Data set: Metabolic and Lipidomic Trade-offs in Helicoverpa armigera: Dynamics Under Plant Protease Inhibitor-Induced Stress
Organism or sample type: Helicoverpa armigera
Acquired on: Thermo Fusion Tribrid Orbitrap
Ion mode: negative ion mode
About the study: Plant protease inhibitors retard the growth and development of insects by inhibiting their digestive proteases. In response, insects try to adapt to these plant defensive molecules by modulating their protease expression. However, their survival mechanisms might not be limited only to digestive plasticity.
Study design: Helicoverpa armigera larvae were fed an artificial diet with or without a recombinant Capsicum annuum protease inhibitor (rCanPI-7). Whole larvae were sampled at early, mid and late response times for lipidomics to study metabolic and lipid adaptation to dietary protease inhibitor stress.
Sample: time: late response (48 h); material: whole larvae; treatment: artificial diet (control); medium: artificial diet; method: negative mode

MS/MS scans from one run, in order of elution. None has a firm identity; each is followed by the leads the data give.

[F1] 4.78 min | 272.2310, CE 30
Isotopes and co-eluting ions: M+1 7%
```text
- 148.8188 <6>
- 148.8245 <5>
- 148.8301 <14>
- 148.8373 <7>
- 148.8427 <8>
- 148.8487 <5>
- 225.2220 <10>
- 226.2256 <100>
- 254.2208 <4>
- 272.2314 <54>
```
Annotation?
Ion formula probably C16H31O3-. What was isolated is the M+1 isotope of that ion.

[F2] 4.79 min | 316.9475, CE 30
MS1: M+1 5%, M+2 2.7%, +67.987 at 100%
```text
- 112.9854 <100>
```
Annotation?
Reads as inorganic or metal-containing ion. A better scan would help confirm this. Confidence 0.78.

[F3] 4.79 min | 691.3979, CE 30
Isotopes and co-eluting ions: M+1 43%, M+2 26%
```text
- 131.8909 <3>
- 205.1595 <6> (C14H21O-)
- 219.0874 <4> (C9H15O6-)
- 277.1807 <23> (C17H25O3-)
- 347.2224 <20> (C21H31O4-)
- 395.2436 <7> (C22H35O6-)
- 437.2542 <56> (C24H37O7-)
- 489.2731 <3>
- 614.6245 <3>
- 655.4218 <100> (C39H59O8- loss of HCl)
```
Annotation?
Likely formula C39H60O8 ([M+Cl]-, ion C39H60ClO8-). Confidence 0.84.
Structure candidates for C39H60O8 [M+Cl]-, most likely first: CC(C)(C)c1cc(CCC(=O)OCC(CO)(CO)COC(=O)CCc2cc(C(C)(C)C)c(O)c(C(C)(C)C)c2)cc(C(C)(C)C)c1O, p=50%; CC(C)(C)c1cc(CCC(=O)OCOCCCOCOC(=O)CCc2cc(C(C)(C)C)c(O)c(C(C)(C)C)c2)cc(C(C)(C)C)c1O, p=3%; CC(COCOC(=O)CCc1cc(C(C)(C)C)c(O)c(C(C)(C)C)c1)OCOC(=O)CCc1cc(C(C)(C)C)c(O)c(C(C)(C)C)c1, p=3%; not listed, p=44%

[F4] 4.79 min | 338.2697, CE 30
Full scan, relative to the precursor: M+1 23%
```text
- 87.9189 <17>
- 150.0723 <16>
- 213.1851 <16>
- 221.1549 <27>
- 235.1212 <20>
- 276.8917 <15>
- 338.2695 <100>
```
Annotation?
Ion formula probably C20H36NO3-.

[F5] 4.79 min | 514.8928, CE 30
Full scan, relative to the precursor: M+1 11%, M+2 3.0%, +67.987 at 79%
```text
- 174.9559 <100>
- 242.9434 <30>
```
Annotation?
Reads as inorganic or metal-containing ion. Confidence 0.80.

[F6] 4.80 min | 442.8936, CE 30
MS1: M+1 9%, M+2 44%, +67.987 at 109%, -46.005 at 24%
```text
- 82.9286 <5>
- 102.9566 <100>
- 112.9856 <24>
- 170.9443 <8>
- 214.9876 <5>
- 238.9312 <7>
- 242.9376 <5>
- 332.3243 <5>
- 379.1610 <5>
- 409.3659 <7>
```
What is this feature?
Reads as inorganic or metal-containing ion. Confidence 0.80.

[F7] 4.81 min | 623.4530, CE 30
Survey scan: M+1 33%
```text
- 96.0943 <20>
- 171.1027 <41> (C9H15O3-)
- 209.1184 <26> (C12H17O3-)
- 373.2730 <22> (C24H37O3-)
- 418.9268 <25>
- 486.2869 <25>
- 523.1071 <26>
- 605.4417 <39> (C36H61O7- loss of H2O)
- 623.4536 <100> (C36H63O8- precursor)
```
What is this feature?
Ion formula probably C36H63O8-. Confidence 0.74.
Structure candidates for C36H64O8 [M-H]-, most likely first: CCCCCCCCCCC(O)C1CCC(C2CCC(C(O)CCCCC(O)CCCCC(O)CC3=CC(C)OC3=O)O2)O1, p=12%; CCCCCCCCCCCCCCC(O)C1CC(O)C(C2CCC(CCCCCC(O)CC3=CC(C)OC3=O)OCO2)O1, p=3%; CCC(CC(C)CC(C)C(O)C=CCC(O)CCC(O)C1CCCCO1)C(=O)C(C)CC(C)C1OC(CC(=O)O)CCC1C, p=3%; not listed, p=82%

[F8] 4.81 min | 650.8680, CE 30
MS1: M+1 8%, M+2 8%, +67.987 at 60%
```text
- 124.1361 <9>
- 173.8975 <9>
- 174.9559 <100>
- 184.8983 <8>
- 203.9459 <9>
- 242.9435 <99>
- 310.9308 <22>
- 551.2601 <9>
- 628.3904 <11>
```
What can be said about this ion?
Reads as inorganic or metal-containing ion. A better scan would help confirm this. Confidence 0.78.
